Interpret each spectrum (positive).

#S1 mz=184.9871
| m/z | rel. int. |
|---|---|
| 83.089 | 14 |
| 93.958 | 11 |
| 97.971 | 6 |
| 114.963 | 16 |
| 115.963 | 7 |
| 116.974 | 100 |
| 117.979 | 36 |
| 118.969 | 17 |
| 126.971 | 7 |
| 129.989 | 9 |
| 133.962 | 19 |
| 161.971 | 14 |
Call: Reads as inorganic or metal-containing ion. A better scan would help confirm this. Eluted at 274 s.

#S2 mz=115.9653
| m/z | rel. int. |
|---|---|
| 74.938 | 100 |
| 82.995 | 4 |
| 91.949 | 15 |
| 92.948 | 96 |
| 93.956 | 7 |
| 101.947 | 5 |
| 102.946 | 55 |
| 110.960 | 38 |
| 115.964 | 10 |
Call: Reads as inorganic or metal-containing ion. Eluted at 275 s.

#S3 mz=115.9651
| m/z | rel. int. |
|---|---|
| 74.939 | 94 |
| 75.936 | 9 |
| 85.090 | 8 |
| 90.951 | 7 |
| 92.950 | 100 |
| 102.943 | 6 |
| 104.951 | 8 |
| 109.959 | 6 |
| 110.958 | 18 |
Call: Reads as inorganic or metal-containing ion. Eluted at 276 s.

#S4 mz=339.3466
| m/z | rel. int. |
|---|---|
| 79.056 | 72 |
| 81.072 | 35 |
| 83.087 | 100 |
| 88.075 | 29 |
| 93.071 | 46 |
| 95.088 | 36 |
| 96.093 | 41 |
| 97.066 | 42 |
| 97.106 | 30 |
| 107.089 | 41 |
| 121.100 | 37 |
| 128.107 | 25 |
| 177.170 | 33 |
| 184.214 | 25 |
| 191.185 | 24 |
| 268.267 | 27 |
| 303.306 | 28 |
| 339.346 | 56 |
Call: No formula scored well. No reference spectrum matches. Eluted at 277 s.

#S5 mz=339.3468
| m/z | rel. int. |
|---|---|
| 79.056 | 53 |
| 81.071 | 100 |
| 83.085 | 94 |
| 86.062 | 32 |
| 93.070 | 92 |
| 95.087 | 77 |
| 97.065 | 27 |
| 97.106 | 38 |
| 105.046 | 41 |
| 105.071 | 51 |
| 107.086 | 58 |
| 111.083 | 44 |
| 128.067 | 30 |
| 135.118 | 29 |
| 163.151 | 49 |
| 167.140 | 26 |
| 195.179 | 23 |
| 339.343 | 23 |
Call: Formula candidates: C20H43N4+ (score 0.41, explains 64%). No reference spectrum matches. Eluted at 277 s.

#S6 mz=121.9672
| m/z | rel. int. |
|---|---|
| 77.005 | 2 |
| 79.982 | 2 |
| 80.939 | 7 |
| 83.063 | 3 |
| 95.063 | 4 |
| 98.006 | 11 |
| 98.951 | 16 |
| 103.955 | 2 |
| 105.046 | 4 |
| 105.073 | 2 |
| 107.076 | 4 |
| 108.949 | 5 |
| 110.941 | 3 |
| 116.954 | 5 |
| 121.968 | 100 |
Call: Reads as inorganic or metal-containing ion. A better scan would help confirm this. Eluted at 278 s.

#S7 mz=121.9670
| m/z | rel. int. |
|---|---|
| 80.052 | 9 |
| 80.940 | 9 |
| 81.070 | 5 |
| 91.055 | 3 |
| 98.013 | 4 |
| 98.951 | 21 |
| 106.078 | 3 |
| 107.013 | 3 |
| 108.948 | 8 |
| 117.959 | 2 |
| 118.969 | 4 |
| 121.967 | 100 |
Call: Reads as inorganic or metal-containing ion. Eluted at 280 s.

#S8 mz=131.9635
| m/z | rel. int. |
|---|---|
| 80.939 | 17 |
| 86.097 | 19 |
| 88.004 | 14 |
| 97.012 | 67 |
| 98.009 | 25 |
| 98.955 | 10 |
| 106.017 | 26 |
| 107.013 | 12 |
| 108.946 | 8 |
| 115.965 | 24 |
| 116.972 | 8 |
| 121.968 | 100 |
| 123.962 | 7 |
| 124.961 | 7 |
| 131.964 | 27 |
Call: Reads as inorganic or metal-containing ion. A better scan would help confirm this. Eluted at 290 s.

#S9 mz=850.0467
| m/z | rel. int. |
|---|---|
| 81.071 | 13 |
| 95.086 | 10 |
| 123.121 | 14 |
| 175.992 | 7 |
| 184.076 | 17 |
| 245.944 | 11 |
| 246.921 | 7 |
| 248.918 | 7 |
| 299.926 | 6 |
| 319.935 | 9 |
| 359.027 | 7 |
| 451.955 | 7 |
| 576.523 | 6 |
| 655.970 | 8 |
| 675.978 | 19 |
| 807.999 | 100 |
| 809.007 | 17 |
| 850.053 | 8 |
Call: Mass differences fit C3H6 to 807.999. No formula scored well. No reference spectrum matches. Eluted at 290 s.

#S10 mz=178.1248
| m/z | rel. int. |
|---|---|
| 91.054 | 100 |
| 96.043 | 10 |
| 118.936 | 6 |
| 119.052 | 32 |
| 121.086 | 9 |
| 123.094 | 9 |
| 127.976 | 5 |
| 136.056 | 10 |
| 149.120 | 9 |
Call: Mass differences fit C3H9N to 119.052. Formula candidates: C8H20NOS+ (score 0.23, explains 53%). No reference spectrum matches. Eluted at 292 s.

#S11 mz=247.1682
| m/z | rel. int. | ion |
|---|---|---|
| 83.061 | 12 | C4H7N2+ loss of C8H12N4 |
| 107.062 | 19 |  |
| 119.025 | 5 |  |
| 124.088 | 100 | C6H10N3+ loss of C6H9N3 |
| 125.091 | 13 |  |
| 148.047 | 9 |  |
| 148.087 | 26 | C8H10N3+ loss of C4H9N3 |
| 150.066 | 4 |  |
| 165.117 | 6 |  |
| 189.118 | 5 |  |
Call: The ion is C12H19N6+. A better scan would help confirm this. Eluted at 295 s.

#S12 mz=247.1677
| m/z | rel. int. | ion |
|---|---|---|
| 83.061 | 17 | C4H7N2+ loss of C8H12N4 |
| 107.064 | 7 |  |
| 124.088 | 100 | C6H10N3+ loss of C6H9N3 |
| 148.089 | 17 |  |
| 165.116 | 4 |  |
Call: Ion formula probably C12H19N6+. Eluted at 296 s.

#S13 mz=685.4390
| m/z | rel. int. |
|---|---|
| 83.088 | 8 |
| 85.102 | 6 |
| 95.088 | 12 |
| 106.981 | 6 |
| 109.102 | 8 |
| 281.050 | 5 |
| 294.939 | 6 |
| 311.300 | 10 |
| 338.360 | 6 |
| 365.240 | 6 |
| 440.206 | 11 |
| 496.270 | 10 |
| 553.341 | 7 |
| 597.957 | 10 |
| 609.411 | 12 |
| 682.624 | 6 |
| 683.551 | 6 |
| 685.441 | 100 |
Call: The ion is C42H63NaO4P+. This ion alone may not settle the call. Eluted at 298 s.

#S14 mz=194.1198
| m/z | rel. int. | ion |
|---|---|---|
| 107.050 | 100 | C7H7O+ loss of C4H9NO |
| 112.077 | 16 | C6H10NO+ loss of C5H6O |
| 123.964 | 9 |  |
| 124.087 | 10 |  |
| 135.043 | 54 | C8H7O2+ loss of C3H9N |
| 149.085 | 17 |  |
Call: Ion formula probably C11H16NO2+. A better scan would help confirm this. Eluted at 298 s.
Ranked candidates for C11H16NO2 [M]+: 0.21 (4-carboxyphenyl)methyl-trimethylazanium, C[N+](C)(C)Cc1ccc(C(=O)O)cc1; 0.05 C[N+](C)(C)CC(=O)c1ccc(O)cc1 (in silico); 0.74 none of these

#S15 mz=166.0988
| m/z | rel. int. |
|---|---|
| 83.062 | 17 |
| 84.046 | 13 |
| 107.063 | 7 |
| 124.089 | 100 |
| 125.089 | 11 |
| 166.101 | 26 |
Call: The ion is C8H12N3O+. A better scan would help confirm this. Eluted at 300 s.

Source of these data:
Mass spectrometer: maXis
Run type: blank
Dataset: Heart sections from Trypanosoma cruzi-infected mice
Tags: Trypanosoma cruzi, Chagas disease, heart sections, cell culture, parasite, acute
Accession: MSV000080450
